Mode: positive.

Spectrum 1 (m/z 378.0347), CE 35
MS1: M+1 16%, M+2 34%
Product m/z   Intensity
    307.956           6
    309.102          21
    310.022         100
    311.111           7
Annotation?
Reads as inorganic or metal-containing ion. This scan alone may not settle the call. (p = 0.78). Retention time: 1.3 min.

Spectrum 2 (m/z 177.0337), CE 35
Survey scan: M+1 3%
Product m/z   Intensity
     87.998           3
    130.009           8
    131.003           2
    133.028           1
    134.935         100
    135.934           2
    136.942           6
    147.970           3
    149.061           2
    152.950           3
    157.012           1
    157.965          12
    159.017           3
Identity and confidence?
Reads as inorganic or metal-containing ion. This scan alone may not settle the call. (p = 0.78). Retention time: 1.3 min.

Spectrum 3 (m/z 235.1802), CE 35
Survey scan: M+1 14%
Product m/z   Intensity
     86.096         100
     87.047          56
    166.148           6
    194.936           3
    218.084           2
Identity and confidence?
Tentative composition C14H23N2O+. (p = 0.64). Retention time: 1.2 min.
Peak formulas, by exact mass: 86.096 C5H12N+ (loss of C9H11NO)

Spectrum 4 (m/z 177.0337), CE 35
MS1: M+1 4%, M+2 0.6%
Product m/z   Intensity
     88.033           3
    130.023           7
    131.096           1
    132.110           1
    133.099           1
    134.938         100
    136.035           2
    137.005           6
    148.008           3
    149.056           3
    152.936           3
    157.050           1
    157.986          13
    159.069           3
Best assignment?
Reads as inorganic or metal-containing ion. This scan alone may not settle the call. (p = 0.78). Retention time: 1.3 min.

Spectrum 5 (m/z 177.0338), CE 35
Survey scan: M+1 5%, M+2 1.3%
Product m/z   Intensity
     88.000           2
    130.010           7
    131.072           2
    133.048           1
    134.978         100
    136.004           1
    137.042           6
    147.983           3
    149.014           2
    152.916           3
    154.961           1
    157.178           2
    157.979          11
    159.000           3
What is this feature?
Reads as inorganic or metal-containing ion. This scan alone may not settle the call. (p = 0.78). Retention time: 1.2 min.

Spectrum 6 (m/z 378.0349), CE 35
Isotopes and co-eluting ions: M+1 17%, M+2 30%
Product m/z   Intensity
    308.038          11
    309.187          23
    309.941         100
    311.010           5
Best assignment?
Reads as inorganic or metal-containing ion. This scan alone may not settle the call. (p = 0.78). Retention time: 1.4 min.

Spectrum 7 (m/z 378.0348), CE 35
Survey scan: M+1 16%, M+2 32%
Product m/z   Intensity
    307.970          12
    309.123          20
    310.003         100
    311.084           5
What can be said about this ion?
Reads as inorganic or metal-containing ion. This scan alone may not settle the call. (p = 0.78). Retention time: 1.4 min.

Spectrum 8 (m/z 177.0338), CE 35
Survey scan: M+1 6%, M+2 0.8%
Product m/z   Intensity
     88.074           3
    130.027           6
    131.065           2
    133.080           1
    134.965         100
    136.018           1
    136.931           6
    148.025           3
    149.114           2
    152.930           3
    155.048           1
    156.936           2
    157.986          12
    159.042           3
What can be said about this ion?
Reads as inorganic or metal-containing ion. This scan alone may not settle the call. (p = 0.78). Retention time: 1.4 min.

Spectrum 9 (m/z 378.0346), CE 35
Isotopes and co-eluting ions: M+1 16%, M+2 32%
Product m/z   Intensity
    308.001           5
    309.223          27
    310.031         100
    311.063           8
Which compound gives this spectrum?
Reads as inorganic or metal-containing ion. This scan alone may not settle the call. (p = 0.78). Retention time: 1.3 min.

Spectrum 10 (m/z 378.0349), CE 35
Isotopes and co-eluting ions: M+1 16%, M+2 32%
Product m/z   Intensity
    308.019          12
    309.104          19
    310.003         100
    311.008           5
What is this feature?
Reads as inorganic or metal-containing ion. This scan alone may not settle the call. (p = 0.78). Retention time: 1.4 min.

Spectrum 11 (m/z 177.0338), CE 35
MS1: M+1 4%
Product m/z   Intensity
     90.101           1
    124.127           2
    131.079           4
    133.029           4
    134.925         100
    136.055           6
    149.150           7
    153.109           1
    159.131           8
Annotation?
Reads as inorganic or metal-containing ion. This scan alone may not settle the call. (p = 0.78). Retention time: 1.4 min.

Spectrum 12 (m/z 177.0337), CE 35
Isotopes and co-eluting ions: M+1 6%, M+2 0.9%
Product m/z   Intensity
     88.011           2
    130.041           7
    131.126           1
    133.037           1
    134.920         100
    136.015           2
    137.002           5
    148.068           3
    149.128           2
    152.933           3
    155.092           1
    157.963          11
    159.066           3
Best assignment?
Reads as inorganic or metal-containing ion. (p = 0.80). Retention time: 1.2 min.

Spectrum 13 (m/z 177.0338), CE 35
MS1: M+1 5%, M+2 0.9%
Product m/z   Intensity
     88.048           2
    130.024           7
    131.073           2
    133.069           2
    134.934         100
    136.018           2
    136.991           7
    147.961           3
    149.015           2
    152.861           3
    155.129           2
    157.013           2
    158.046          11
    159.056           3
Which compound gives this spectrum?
Reads as inorganic or metal-containing ion. (p = 0.80). Retention time: 1.4 min.

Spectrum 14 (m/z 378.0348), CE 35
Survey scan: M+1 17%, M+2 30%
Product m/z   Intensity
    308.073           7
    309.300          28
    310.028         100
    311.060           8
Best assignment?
Reads as inorganic or metal-containing ion. This scan alone may not settle the call. (p = 0.78). Retention time: 1.3 min.

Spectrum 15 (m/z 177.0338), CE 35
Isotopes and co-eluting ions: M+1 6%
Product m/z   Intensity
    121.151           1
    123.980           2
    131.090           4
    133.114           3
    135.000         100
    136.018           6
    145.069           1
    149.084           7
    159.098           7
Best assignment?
Reads as inorganic or metal-containing ion. This scan alone may not settle the call. (p = 0.78). Retention time: 1.4 min.

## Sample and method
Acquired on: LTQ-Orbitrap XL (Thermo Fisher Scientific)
Run details: blank or medium control
Data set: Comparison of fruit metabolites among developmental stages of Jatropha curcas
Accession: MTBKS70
